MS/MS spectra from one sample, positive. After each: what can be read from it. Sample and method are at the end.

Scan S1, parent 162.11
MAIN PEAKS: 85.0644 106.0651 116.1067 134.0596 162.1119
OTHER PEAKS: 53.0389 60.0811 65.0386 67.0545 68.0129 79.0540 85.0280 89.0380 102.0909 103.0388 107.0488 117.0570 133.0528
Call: No confident match or formula. It comes off at 696 s.

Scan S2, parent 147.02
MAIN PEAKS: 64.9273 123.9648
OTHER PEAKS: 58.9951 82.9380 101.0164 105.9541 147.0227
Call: Likely inorganic or metal-containing ion. It comes off at 697 s.

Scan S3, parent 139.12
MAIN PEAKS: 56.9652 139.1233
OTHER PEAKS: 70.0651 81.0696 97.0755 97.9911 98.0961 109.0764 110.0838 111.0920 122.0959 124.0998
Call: Not annotated. It comes off at 698 s.

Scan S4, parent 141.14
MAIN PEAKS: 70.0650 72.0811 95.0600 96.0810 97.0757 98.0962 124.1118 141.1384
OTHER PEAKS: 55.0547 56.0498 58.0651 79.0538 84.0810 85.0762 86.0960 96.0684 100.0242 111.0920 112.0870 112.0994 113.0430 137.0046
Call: Low-mass fragments fit 124.1118 C8H14N+, 111.0920 C6H11N2+, 98.0962 C6H12N+, 97.0757 C5H9N2+, 96.0810 C6H10N+, 72.0811 C4H10N+, 70.0650 C4H8N+. Possible markers: 70.0650 (proline immonium). It comes off at 698 s.

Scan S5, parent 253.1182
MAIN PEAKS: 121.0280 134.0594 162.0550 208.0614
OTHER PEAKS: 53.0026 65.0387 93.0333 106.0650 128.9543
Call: Low-mass fragments fit 121.0280 C7H5O2+, 93.0333 C6H5O+, 65.0387 C5H5+. It comes off at 698 s.

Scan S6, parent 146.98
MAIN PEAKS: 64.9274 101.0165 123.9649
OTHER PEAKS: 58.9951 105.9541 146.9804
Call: Likely inorganic or metal-containing ion. It comes off at 699 s.

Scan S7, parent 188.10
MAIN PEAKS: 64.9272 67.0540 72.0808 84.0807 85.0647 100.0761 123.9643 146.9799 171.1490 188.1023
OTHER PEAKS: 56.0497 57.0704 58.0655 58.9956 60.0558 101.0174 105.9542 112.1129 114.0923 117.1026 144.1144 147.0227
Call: Unassigned. It comes off at 700 s.

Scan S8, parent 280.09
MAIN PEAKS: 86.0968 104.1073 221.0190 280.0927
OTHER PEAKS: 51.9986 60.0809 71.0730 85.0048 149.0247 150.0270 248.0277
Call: Low-mass fragments fit 86.0968 C5H12N+. Possible markers: 86.0968 (leucine or isoleucine immonium). It comes off at 700 s.

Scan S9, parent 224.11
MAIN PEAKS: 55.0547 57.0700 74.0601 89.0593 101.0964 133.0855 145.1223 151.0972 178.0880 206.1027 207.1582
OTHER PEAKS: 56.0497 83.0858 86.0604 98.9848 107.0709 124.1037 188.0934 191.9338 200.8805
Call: Low-mass fragments fit 86.0604 C4H8NO+, 83.0858 C6H11+, 74.0601 C3H8NO+, 57.0700 C4H9+, 56.0497 C3H6N+, 55.0547 C4H7+. It comes off at 700 s.

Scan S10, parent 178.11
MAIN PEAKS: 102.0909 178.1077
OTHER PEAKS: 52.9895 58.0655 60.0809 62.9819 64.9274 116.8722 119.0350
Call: Low-mass fragments fit 119.0350 C5H3N4+, 60.0809 C3H10N+, 58.0655 C3H8N+. It comes off at 700 s.

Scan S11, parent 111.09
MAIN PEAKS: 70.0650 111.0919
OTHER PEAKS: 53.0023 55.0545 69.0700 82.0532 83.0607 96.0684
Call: Low-mass fragments fit 83.0607 C4H7N2+, 70.0650 C4H8N+, 69.0700 C5H9+, 55.0545 C4H7+. Possible markers: 70.0650 (proline immonium). It comes off at 701 s.

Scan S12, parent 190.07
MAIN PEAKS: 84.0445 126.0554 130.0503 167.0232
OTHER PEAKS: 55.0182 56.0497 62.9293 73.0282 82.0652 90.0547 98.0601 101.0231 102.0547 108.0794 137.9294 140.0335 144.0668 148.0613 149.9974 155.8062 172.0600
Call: Low-mass fragments fit 148.0613 C6H6N5+, 130.0503 C5H8NO3+, 126.0554 C6H8NO2+, 102.0547 C4H8NO2+, 101.0231 C4H5O3+, 90.0547 C3H8NO2+, 84.0445 C4H6NO+, 56.0497 C3H6N+, 55.0182 C3H3O+. Possible markers: 84.0445 (glutamate or glutamine fragment). It comes off at 701 s.

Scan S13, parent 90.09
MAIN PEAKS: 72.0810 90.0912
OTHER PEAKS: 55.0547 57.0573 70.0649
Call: Low-mass fragments fit 72.0810 C4H10N+. It comes off at 702 s.

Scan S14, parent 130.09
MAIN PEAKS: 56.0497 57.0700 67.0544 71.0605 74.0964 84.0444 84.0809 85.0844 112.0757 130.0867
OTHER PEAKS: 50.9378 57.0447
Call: Not annotated. It comes off at 703 s.

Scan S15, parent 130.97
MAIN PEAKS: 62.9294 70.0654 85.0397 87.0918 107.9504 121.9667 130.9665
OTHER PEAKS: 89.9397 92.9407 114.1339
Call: Likely inorganic or metal-containing ion. It comes off at 703 s.

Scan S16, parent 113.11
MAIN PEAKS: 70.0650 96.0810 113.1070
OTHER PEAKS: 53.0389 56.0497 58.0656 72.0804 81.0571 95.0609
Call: Not annotated. It comes off at 704 s.

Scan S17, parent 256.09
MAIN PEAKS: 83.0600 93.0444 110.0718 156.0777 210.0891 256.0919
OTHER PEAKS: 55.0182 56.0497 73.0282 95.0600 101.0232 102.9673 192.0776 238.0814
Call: Low-mass fragments fit 110.0718 C5H8N3+, 101.0232 C4H5O3+, 95.0600 C5H7N2+, 93.0444 C5H5N2+, 83.0600 C4H7N2+, 73.0282 C3H5O2+, 56.0497 C3H6N+, 55.0182 C3H3O+. Possible markers: 110.0718 (histidine immonium). It comes off at 704 s.

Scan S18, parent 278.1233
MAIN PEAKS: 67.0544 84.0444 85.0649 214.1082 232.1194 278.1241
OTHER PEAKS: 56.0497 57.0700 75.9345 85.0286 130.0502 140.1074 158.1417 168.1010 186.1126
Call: Low-mass fragments fit 140.1074 C8H14NO+, 130.0502 C5H8NO3+, 85.0649 C5H9O+, 85.0286 C4H5O2+, 84.0444 C4H6NO+, 67.0544 C5H7+, 57.0700 C4H9+, 56.0497 C3H6N+. Possible markers: 84.0444 (glutamate or glutamine fragment). It comes off at 705 s.

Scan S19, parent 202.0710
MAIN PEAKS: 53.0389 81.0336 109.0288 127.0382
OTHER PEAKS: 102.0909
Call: Low-mass fragments fit 109.0288 C6H5O2+, 81.0336 C5H5O+, 53.0389 C4H5+. It comes off at 705 s.

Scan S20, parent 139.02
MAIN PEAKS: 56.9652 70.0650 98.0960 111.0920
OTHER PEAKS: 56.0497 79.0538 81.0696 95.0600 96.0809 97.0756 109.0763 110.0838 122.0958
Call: Not annotated. It comes off at 706 s.

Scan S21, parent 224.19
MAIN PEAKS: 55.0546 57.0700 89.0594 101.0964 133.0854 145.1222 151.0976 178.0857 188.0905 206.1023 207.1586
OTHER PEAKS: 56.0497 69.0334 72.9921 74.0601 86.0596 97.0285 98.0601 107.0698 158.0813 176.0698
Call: No annotation. It comes off at 706 s.

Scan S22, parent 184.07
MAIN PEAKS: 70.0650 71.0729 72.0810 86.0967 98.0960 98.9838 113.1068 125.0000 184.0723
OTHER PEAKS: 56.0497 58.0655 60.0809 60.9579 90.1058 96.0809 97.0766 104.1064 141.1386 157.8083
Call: Low-mass fragments fit 70.0650 C4H8N+, 60.0809 C3H10N+, 58.0655 C3H8N+, 56.0497 C3H6N+. Possible markers: 70.0650 (proline immonium). It comes off at 706 s.

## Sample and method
Organism or sample type: Homo sapiens
MS platform: Q Exactive
Study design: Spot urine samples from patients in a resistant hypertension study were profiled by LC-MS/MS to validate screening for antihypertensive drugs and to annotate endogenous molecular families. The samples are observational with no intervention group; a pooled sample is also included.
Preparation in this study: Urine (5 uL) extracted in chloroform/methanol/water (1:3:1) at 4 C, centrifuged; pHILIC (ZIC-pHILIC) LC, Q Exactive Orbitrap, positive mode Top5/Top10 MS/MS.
This injection: method: pHILIC, Q Exactive, positive mode MS/MS; clinical group: resistant hypertension patients; extract: chloroform/methanol/water (1:3:1); material: urine; smoking: NonSmoker
Project: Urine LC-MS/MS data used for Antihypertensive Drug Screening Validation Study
